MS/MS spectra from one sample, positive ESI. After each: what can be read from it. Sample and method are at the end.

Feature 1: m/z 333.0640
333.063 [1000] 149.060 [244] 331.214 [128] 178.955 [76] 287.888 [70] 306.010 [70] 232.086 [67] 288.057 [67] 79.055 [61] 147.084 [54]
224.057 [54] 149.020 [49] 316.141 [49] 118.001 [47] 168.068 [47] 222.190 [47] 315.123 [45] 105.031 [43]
Likely Sulfadimethoxine, COc1cc(NS(=O)(=O)c2ccc(N)cc2)nc(OC)n1 (C12H14N4O4S, [M+Na]+). Class: Benzene and substituted derivatives. This ion alone may not settle the call. (p = 0.74). Observed at 143 s.
Peak assignments: 333.063: C12H14N4NaO4S+ precursor; 178.955: C4N2NaO3S+; 168.068: C8H10NO3+; 149.020: C7H5N2S+; 118.001: C3HN3NaO+; 79.055: C6H7+

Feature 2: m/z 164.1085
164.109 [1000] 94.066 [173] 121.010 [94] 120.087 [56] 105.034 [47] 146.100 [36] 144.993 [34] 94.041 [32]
Tentative composition C10H14NO+. (p = 0.51). Observed at 147 s.
Peak assignments: 164.109: C10H14NO+ precursor; 105.034: C7H5O+; 94.066: C6H8N+
Chance of each structure for C10H13NO [M+H]+: 2-methyl-N-phenylpropanamide, CC(C)C(=O)Nc1ccccc1 (0.20); 2,5-dimethyl-6,7-dihydro-5H-isoindol-4-one, CC1CCc2cn(C)cc2C1=O (0.04); N-phenylbutanamide, CCCC(=O)Nc1ccccc1 (0.04); other (0.72)

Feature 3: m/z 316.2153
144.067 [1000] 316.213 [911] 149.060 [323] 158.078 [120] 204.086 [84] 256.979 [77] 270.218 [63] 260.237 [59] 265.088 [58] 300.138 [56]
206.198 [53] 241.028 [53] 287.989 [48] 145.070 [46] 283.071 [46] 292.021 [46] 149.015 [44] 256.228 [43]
Ion C16H30NO5+, likely [M+H]+ of C16H29NO5; structure open. This scan alone may not settle the call. (p = 0.72). Observed at 150 s.
Peak assignments: 316.213: C16H30NO5+ precursor; 204.086: C8H14NO5+; 149.060: C9H9O2+; 144.067: C6H10NO3+

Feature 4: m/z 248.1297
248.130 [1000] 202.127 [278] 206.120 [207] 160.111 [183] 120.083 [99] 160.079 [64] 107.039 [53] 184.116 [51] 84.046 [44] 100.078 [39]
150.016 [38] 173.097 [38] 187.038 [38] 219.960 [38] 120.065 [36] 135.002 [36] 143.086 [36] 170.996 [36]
Ion C14H18NO3+, likely [M+H]+ of C14H17NO3; structure open. Observed at 151 s.

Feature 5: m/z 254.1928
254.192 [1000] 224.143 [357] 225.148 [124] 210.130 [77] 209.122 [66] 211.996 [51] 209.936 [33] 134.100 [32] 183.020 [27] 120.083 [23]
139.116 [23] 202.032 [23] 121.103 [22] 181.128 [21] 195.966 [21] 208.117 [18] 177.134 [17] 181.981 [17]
Tentative composition C18H24N+. This scan alone may not settle the call. (p = 0.71). Observed at 151 s.
Peak assignments: 254.192: C18H24N+ precursor; 224.143: C16H18N+; 210.130: C15H16N+; 121.103: C9H13+

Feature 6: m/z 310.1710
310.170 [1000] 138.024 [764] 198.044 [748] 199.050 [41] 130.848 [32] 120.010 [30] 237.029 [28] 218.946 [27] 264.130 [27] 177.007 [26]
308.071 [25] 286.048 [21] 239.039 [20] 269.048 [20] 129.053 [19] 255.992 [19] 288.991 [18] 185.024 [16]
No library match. Ranked ion formulas (unconfirmed): C13H28NO5S+, score 0.19. Observed at 152 s.

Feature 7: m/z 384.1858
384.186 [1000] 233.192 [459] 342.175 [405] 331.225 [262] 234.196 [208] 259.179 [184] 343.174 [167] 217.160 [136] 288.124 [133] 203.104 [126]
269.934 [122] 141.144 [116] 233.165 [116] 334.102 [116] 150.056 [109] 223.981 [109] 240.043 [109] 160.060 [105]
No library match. Formula: undetermined. Precursor loses C2H2O to 342.175. Observed at 152 s.

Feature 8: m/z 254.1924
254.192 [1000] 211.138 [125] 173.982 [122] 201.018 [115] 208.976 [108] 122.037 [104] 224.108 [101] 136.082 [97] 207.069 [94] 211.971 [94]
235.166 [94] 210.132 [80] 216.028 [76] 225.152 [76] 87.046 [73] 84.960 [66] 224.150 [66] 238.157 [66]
Ion formula C18H24N+; adduct and structure open. This scan alone may not settle the call. Observed at 154 s.

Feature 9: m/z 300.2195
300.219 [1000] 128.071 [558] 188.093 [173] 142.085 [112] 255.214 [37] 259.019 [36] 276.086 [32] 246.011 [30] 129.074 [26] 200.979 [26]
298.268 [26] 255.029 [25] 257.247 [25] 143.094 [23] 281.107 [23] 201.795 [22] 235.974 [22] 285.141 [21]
Tentative composition C16H30NO4+. This scan alone may not settle the call. (p = 0.69). Observed at 154 s.
Peak assignments: 300.219: C16H30NO4+ precursor; 188.093: C8H14NO4+; 128.071: C6H10NO2+

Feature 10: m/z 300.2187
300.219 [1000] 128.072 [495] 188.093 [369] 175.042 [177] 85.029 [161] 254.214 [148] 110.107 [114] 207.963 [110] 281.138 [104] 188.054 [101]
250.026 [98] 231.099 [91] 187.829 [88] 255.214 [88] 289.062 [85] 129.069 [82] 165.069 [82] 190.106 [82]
Ion C16H30NO4+, likely [M+H]+ of C16H29NO4; structure open. Observed at 157 s.

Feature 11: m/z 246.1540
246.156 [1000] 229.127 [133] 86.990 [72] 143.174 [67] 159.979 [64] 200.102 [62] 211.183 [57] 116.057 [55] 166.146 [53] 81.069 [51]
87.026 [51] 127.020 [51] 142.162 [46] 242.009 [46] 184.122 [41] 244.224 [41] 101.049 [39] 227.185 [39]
Tentative composition C12H24NO2S+. This scan alone may not settle the call. Observed at 159 s.

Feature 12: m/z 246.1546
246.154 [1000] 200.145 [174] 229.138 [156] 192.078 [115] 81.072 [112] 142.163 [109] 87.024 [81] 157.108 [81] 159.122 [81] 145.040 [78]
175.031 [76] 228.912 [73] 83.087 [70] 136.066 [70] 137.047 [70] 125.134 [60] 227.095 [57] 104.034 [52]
Ion formula C12H24NO2S+; adduct and structure open. This scan alone may not settle the call. Observed at 162 s.

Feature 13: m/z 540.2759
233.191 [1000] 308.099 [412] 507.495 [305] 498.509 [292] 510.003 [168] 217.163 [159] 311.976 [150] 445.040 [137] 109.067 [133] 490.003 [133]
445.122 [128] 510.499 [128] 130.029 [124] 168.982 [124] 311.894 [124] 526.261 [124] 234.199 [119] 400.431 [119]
Ion C26H42N3O7S+, likely [M+H]+ of C26H41N3O7S; structure open. Class: Carboxylic acids and derivatives. This scan alone may not settle the call. (p = 0.89). Observed at 162 s.
Peak assignments: 526.261: C25H40N3O7S+; 308.099: C15H18NO4S+; 234.199: C14H24N3+; 217.163: C12H25OS+; 168.982: C3H5O6S+; 109.067: C7H9O+

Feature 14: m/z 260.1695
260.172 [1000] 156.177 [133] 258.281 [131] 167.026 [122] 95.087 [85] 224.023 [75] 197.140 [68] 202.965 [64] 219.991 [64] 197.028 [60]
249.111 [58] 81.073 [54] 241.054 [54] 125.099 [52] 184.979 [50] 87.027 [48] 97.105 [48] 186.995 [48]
Ion formula C13H26NO2S+; adduct and structure open. This scan alone may not settle the call. Observed at 171 s.

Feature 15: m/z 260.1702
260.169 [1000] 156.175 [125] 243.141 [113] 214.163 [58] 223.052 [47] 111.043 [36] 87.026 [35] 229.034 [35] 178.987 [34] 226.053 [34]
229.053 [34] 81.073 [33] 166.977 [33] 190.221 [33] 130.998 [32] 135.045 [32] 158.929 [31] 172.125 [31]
Tentative composition C13H26NO2S+. This scan alone may not settle the call. Observed at 172 s.

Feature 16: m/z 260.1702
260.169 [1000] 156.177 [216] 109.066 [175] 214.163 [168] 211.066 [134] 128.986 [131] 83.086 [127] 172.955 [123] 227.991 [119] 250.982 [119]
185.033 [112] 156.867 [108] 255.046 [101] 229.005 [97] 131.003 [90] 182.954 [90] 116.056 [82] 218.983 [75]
Tentative composition C13H26NO2S+. This scan alone may not settle the call. Observed at 174 s.

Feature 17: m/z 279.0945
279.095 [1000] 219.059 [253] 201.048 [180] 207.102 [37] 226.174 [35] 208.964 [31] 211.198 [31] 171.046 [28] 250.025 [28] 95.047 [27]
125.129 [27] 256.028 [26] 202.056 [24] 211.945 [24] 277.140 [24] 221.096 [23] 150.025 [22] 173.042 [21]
Tentative composition C18H16OP+. Observed at 175 s.

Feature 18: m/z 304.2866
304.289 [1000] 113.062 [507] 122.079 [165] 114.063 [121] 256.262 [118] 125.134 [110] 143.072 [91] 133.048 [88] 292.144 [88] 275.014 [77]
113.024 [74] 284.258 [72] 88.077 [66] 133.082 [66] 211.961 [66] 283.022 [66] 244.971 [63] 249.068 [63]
Tentative composition C17H38NO3+. This scan alone may not settle the call. Observed at 181 s.

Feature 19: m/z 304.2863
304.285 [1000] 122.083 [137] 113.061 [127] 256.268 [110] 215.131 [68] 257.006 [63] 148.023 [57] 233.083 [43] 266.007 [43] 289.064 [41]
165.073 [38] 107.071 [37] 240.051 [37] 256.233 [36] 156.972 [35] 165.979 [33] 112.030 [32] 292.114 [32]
Tentative composition C17H38NO3+. This scan alone may not settle the call. Observed at 181 s.

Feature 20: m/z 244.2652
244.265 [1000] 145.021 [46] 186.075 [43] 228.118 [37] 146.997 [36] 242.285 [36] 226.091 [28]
Tentative composition C15H34NO+. This scan alone may not settle the call. Observed at 185 s.

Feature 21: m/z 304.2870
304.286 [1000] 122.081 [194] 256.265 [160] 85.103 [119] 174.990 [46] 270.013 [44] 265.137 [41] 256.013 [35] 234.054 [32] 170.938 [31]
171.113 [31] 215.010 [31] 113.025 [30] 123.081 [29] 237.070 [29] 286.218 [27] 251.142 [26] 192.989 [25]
Tentative composition C17H38NO3+. This scan alone may not settle the call. Observed at 185 s.

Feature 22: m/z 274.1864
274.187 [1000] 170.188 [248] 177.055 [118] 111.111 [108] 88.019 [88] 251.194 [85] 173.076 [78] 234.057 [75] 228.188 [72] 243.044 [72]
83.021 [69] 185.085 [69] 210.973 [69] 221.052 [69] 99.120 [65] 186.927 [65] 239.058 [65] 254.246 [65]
Tentative composition C14H28NO2S+. This scan alone may not settle the call. Observed at 185 s.

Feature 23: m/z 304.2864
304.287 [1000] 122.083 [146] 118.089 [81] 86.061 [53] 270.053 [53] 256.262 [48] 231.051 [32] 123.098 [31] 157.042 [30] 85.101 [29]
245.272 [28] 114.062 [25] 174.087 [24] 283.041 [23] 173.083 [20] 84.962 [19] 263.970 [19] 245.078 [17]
Tentative composition C17H38NO3+. This scan alone may not settle the call. Observed at 186 s.

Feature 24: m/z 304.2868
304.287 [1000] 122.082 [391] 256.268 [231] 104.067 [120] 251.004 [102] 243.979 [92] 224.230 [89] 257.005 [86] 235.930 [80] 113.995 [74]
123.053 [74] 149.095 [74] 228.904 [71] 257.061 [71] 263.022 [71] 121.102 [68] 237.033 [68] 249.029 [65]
Tentative composition C17H38NO3+. This scan alone may not settle the call. Observed at 187 s.

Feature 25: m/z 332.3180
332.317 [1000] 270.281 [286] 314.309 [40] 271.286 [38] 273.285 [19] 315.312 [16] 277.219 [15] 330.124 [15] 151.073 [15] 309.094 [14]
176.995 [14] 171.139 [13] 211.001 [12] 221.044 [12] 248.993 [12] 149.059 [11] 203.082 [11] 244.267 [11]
Tentative composition C19H42NO3+. (p = 0.66). Observed at 188 s.
Peak assignments: 332.317: C19H42NO3+ precursor; 314.309: C19H40NO2+; 270.281: C17H36NO+; 171.139: C10H19O2+

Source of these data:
Species: Mus musculus
MS platform: Bruker impact HD (Q-TOF)
Preparation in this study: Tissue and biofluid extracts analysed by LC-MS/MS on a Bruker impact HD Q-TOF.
Sample: time: embryonic day 17.5; treatment: saline (vehicle control); material: fetal brain
Title: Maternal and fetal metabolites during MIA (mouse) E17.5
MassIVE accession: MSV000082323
